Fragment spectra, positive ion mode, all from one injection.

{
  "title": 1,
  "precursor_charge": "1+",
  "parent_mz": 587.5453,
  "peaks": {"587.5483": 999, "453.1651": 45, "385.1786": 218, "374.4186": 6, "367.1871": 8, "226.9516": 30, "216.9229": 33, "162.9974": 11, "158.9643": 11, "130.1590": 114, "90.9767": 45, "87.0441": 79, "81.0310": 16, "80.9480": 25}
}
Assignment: Small ions: 130.1590 C8H20N+, 87.0441 C4H7O2+. RT = 11.9 min

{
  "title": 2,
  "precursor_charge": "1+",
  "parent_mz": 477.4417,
  "peaks": {"461.4213": 35, "460.4158": [79, "C30H54NO2+ loss of NH3"], "437.1911": 29, "418.3301": 25, "360.8987": 21, "272.8282": 23, "216.9238": 37, "214.1985": 24, "213.1961": [297, "C12H25N2O+"], "197.1726": 158, "196.1697": [999, "C12H22NO+"], "188.8020": 23, "161.1322": 23, "107.9668": 24, "95.0858": 24, "90.9768": 35, "81.0703": 33, "80.9480": 36}
}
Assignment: Best ion formula, uncertain: C30H57N2O2+. (p = 0.84). RT = 11.8 min

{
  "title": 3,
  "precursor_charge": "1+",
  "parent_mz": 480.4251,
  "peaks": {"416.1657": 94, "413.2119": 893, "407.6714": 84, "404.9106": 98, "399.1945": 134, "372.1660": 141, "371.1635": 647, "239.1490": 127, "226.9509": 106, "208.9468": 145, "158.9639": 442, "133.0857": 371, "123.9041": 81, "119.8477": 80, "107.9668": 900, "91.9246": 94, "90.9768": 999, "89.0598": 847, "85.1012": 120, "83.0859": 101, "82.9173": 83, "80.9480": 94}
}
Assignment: Ion formula C26H58NO6+; adduct and structure open. This scan alone may not settle the call. Some main peaks are unassigned, so the spectrum may be mixed. RT = 11.9 min

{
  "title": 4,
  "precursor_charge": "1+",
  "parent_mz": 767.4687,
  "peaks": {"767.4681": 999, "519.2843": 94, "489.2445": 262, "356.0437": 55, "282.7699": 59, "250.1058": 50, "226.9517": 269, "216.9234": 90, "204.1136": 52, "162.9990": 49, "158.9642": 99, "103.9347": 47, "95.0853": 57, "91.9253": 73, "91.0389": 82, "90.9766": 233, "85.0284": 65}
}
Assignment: Best ion formula, uncertain: C40H67N2O12+. RT = 11.7 min

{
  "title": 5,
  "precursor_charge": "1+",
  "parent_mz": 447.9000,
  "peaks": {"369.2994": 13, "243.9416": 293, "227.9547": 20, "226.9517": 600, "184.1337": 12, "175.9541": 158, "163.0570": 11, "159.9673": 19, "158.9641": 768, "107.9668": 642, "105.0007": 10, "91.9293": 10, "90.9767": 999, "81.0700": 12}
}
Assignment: Reads as inorganic or metal-containing ion. (p = 0.80). RT = 11.7 min

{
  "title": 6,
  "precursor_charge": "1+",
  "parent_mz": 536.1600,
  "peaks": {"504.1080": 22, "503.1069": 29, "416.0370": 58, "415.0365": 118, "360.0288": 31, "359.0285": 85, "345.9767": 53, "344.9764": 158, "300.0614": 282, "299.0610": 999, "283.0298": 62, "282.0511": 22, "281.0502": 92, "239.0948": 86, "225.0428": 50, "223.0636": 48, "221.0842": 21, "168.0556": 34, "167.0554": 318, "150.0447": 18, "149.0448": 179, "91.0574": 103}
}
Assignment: Reads as siloxane background ion. (p = 0.95). RT = 11.9 min

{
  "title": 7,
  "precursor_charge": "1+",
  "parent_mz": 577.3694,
  "peaks": {"577.3696": [999, "C31H54NaO8+ (precursor)"], "448.3102": 63, "447.3080": 241, "383.1848": 41, "373.1601": 34, "321.1314": [116, "C15H22NaO6+"], "170.0305": 35, "147.0780": [27, "C8H12NaO+"], "117.0908": [33, "C6H13O2+"], "113.0602": [25, "C6H9O2+"], "95.0858": [39, "C7H11+"], "95.0494": [31, "C6H7O+"], "90.9766": 36, "87.0442": [385, "C4H7O2+"], "79.9323": 31}
}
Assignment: Best ion formula, uncertain: C31H54NaO8+. RT = 11.7 min

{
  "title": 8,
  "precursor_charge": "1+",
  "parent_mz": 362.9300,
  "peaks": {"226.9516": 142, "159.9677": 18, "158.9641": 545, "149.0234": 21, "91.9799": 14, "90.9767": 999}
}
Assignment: Likely salt cluster ion: C2H9O10SNa6+. (p = 0.97). RT = 11.6 min

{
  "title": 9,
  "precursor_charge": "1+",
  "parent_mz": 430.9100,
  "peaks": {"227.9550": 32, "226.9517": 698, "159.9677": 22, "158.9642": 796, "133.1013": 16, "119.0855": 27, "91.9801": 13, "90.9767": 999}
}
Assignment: Reads as inorganic or metal-containing ion. (p = 0.80). RT = 11.7 min

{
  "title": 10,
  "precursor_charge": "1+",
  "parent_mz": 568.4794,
  "peaks": {"551.4473": 69, "327.1996": [43, "C14H31O8+"], "284.2940": [42, "C18H38NO+"], "265.9625": 44, "228.9564": 69, "227.9553": 137, "226.9516": 589, "177.1123": 114, "160.9682": 47, "159.9682": 39, "158.9641": 341, "133.0859": 575, "129.9874": 188, "117.0907": [67, "C6H13O2+"], "97.1014": [51, "C7H13+"], "97.0760": 47, "90.9766": 508, "90.0631": 52, "89.0598": 999, "87.0442": [67, "C4H7O2+"], "85.1012": [165, "C6H13+"], "83.0859": [41, "C6H11+"]}
}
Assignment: Tentatively CCCCCCCCCCCCCCCCOCCOCCOCCOCCOCCOCCOCCO or a related isomer (C30H62O8, [M+NH4]+). (p = 0.52). RT = 11.9 min.
Possible structures for C30H62O8 [M+NH4]+ (probability): CCCCCCCCCCCCCCCCOCCOCCOCCOCCOCCOCCOCCO 0.52; CCCCCCCCC(CCCCCC)COCCOCCOCCOCCOCCOCCOCCO 0.04; none of these 0.44

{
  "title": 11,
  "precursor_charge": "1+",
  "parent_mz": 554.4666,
  "peaks": {"537.4357": [92, "C29H61O8+ loss of NH3"], "526.7943": 29, "509.4101": 37, "447.3471": 35, "421.1021": 29, "371.1608": 34, "327.2012": [61, "C14H31O8+"], "265.9619": 120, "223.0638": 33, "177.1129": 185, "158.9640": 31, "134.0900": 34, "133.0857": 530, "129.9878": 173, "117.0909": 34, "107.9670": 40, "91.0571": 46, "90.9765": 108, "90.0632": 34, "89.0598": 999, "87.0440": 32, "85.1014": [224, "C6H13+"]}
}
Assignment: C29H64NO8+; most likely C29H60O8 as [M+NH4]+. No structure assigned. This scan alone may not settle the call. (p = 0.79). RT = 11.6 min.
Possible structures for C29H60O8 [M+NH4]+ (probability): CCCCCCCCCCCCCCCOCCOCCOCCOCCOCCOCCOCCO 0.31; none of these 0.69

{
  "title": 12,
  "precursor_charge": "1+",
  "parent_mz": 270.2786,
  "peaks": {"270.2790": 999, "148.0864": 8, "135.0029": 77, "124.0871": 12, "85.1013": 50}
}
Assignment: Ion formula C17H36NO+; adduct and structure open. This scan alone may not settle the call. RT = 11.6 min

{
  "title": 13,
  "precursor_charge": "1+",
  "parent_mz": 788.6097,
  "peaks": {"696.2973": 62, "554.4711": 49, "550.1393": 58, "385.1791": 78, "243.9440": 64, "226.9516": 315, "177.1121": [87, "C8H17O4+"], "158.9641": 270, "134.0894": 55, "133.0860": [540, "C6H13O3+"], "125.9948": 47, "117.8624": 49, "117.0909": [73, "C6H13O2+"], "107.0706": [43, "C4H11O3+"], "90.9767": 232, "89.0597": [999, "C4H9O2+"], "87.0441": [820, "C4H7O2+"], "85.1015": [117, "C6H13+"], "76.9348": 50}
}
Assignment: C40H86NO13+; most likely C40H82O13 as [M+NH4]+. No structure assigned. (p = 0.78). RT = 11.8 min.
Possible structures for C40H82O13 [M+NH4]+ (probability): CCCCCCCCCCCCCCCCOCCOCCOCCOCCOCCOCCOCCOCCOCCOCCOCCOCCO 0.45; CCCCCCCCC(CCCCCC)COCCOCCOCCOCCOCCOCCOCCOCCOCCOCCOCCOCCO 0.04; CCCCCCCCCCCCC(CC)COCCOCCOCCOCCOCCOCCOCCOCCOCCOCCOCCOCCO 0.03; none of these 0.48

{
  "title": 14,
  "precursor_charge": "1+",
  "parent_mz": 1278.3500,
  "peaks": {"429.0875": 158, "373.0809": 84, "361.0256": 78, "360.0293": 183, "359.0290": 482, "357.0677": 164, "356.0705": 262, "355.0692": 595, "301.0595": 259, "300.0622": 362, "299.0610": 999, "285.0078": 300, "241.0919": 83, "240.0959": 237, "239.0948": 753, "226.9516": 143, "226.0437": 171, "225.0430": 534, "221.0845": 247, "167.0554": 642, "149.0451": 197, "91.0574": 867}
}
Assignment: Reads as siloxane background ion. (p = 0.95). RT = 11.7 min

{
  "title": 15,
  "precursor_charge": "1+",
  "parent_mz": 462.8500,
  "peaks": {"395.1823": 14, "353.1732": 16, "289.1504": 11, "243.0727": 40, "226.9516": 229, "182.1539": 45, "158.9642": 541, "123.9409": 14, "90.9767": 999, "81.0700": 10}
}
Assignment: Likely salt cluster ion: C4H8O10Cl2Na6K+. (p = 0.87). RT = 11.6 min

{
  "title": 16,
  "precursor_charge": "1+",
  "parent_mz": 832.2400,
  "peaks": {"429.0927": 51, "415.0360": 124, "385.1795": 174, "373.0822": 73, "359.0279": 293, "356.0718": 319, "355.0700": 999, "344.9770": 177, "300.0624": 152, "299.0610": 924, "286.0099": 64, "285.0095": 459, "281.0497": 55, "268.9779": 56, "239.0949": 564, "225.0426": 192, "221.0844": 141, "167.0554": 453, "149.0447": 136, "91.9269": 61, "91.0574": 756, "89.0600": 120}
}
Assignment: Reads as siloxane background ion. (p = 0.95). RT = 11.8 min

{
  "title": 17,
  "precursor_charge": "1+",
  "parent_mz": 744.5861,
  "peaks": {"510.2761": 37, "492.2669": 107, "193.0098": 26, "177.1120": [216, "C8H17O4+"], "162.9081": 26, "158.9648": 51, "140.1566": 24, "134.0891": 25, "133.0859": [607, "C6H13O3+"], "131.0346": [97, "C5H7O4+"], "117.0911": [102, "C6H13O2+"], "108.9456": 25, "97.1012": [58, "C7H13+"], "90.9767": 38, "90.0635": 32, "89.0597": [999, "C4H9O2+"], "87.0442": [129, "C4H7O2+"], "85.1012": [160, "C6H13+"], "83.0855": [41, "C6H11+"], "78.8835": 24}
}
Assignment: Tentatively CCCCCCCCCCCCCCCCOCCOCCOCCOCCOCCOCCOCCOCCOCCOCCOCCO or a related isomer (C38H78O12, [M+NH4]+). Likely class: Organooxygen compounds. (p = 0.61). RT = 11.8 min.
Possible structures for C38H78O12 [M+NH4]+ (probability): CCCCCCCCCCCCCCCCOCCOCCOCCOCCOCCOCCOCCOCCOCCOCCOCCO 0.61; none of these 0.39

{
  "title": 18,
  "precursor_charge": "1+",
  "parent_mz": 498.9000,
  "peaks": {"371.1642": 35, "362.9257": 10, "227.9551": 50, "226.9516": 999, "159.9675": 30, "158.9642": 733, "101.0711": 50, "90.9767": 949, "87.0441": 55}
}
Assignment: Likely salt cluster ion: C7H3O10F6Na6+. (p = 0.96). RT = 11.6 min

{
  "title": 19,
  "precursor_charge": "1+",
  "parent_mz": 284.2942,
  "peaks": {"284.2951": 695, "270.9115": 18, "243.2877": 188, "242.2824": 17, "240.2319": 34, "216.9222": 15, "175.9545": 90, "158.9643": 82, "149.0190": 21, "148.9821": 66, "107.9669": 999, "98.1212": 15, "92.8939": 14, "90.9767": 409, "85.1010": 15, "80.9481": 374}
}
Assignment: Best ion formula, uncertain: C18H38NO+. RT = 11.9 min

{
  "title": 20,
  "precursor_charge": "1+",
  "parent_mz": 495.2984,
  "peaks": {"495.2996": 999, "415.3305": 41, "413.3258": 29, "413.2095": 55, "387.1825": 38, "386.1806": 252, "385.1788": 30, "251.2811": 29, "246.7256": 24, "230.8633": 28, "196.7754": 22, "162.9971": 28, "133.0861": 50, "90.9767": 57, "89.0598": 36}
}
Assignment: Ion formula C29H45NaO3P+; adduct and structure open. This ion alone may not settle the call. RT = 11.9 min

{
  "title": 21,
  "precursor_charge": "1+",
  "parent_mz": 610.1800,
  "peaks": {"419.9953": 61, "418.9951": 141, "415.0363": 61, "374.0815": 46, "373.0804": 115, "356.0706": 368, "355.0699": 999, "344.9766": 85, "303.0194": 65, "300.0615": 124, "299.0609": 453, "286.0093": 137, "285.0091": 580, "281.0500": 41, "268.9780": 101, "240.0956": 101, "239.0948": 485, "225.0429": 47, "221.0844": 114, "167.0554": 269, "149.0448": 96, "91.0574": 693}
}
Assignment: Reads as siloxane background ion. (p = 0.95). RT = 11.8 min

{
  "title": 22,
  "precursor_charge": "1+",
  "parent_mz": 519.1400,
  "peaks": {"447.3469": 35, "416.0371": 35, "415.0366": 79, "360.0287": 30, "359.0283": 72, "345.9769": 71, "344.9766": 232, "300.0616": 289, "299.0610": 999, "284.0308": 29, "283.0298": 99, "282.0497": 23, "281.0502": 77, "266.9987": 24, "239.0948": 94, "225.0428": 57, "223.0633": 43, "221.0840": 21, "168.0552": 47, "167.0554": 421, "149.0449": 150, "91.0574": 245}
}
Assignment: Reads as siloxane background ion. (p = 0.95). RT = 11.9 min

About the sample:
Source given for the study: environmental samples
MS platform: Q Exactive
Preparation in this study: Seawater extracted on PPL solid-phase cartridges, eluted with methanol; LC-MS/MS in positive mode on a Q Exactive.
Material: seawater dissolved organic matter
Extract: PPL solid-phase extraction
Method: positive mode
Project: Marine DOM Hawaii K-Bay Survey
